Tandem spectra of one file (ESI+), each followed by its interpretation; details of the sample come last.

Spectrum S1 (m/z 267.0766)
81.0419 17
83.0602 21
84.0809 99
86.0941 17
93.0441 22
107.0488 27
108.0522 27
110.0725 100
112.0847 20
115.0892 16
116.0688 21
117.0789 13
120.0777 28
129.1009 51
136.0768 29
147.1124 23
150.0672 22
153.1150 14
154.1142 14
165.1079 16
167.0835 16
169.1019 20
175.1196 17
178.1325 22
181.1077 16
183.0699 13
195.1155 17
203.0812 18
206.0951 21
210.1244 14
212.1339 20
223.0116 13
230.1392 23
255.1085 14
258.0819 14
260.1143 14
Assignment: Low-mass fragments fit 147.1124 C6H15N2O2+, 93.0441 C5H5N2+, 84.0809 C5H10N+, 83.0602 C4H7N2+. Commonly read as 84.0809 (lysine or pipecolate immonium), though other structures fit. Elutes at 74 s.

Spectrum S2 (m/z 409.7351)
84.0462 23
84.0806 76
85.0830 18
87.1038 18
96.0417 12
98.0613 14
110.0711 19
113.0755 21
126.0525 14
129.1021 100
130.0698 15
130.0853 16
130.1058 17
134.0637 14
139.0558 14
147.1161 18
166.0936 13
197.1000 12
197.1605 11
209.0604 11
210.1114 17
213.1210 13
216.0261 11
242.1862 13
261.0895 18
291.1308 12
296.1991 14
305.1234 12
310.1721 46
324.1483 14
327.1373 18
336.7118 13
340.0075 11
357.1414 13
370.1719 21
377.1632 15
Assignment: Low-mass fragments fit 147.1161 C11H15+, 110.0711 C5H8N3+, 84.0806 C5H10N+. Commonly read as 110.0711 (histidine immonium), 84.0806 (lysine or pipecolate immonium), though other structures fit. Elutes at 86 s.

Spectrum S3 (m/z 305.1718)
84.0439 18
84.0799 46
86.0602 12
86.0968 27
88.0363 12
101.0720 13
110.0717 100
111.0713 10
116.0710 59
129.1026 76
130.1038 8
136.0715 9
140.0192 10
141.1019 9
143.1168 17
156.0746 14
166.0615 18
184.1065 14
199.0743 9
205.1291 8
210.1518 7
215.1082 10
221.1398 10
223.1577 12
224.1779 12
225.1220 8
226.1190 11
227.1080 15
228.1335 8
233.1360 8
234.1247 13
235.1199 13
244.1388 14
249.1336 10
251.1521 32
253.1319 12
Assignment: Low-mass fragments fit 129.1026 C6H13N2O+, 116.0710 C5H10NO2+, 86.0968 C5H12N+, 86.0602 C4H8NO+, 84.0799 C5H10N+, 84.0439 C4H6NO+. Commonly read as 86.0968 (leucine or isoleucine immonium), 84.0799 (lysine or pipecolate immonium), 84.0439 (glutamate or glutamine fragment), though other structures fit. Elutes at 64 s.

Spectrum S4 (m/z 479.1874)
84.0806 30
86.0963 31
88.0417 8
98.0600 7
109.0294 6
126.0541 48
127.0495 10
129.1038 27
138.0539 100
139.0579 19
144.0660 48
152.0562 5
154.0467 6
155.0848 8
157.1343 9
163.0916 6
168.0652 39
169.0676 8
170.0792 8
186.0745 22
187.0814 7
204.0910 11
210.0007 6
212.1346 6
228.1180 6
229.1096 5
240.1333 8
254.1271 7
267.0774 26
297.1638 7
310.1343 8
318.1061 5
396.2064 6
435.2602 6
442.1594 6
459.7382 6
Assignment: Likely formula C19H30N2O12 ([M+H]+, ion C19H31N2O12+). Elutes at 75 s.

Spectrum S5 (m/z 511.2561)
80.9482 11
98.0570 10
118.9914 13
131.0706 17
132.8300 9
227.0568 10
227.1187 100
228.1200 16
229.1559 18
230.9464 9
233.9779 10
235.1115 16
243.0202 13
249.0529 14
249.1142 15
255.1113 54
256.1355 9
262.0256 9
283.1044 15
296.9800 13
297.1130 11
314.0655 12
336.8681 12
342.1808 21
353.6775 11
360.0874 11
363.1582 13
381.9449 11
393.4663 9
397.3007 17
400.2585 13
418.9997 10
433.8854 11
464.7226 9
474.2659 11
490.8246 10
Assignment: Low-mass fragments fit 131.0706 C6H11O3+. Elutes at 223 s.

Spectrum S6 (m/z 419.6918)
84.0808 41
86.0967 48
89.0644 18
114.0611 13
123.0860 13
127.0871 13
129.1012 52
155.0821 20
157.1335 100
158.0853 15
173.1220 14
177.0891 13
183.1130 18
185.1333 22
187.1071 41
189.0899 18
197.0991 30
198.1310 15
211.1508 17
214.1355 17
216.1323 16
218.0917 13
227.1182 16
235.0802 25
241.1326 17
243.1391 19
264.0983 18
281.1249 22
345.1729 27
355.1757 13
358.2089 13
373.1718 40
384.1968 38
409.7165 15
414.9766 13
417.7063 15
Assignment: Low-mass fragments fit 127.0871 C6H11N2O+, 86.0967 C5H12N+, 84.0808 C5H10N+. Commonly read as 86.0967 (leucine or isoleucine immonium), 84.0808 (lysine or pipecolate immonium), though other structures fit. Elutes at 111 s.

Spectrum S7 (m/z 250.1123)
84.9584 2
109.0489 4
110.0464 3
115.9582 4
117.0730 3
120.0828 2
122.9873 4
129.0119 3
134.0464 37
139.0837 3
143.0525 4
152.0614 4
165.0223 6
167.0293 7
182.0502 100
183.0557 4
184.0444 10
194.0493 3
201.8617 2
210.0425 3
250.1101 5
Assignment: Mass differences fit C5H8 to 182.0502. Elutes at 230 s.

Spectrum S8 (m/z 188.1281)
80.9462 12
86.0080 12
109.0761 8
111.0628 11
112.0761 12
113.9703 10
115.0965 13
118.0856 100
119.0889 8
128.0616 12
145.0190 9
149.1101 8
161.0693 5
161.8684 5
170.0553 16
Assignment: Likely formula C9H17NO3 ([M+H]+, ion C9H18NO3+). Elutes at 166 s.
Assigned peaks: 112.0761 C6H10NO+ loss of C3H8O2; 118.0856 C5H12NO2+ loss of C4H6O

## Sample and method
Species: Fusobacterium ulcerans
Instrument: maXis
Material: bacterial culture
Strain: Fusobacterium ulcerans, 12_1B
Extract: methanol
Method: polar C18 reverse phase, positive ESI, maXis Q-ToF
Time: 72 h anaerobic incubation
Medium: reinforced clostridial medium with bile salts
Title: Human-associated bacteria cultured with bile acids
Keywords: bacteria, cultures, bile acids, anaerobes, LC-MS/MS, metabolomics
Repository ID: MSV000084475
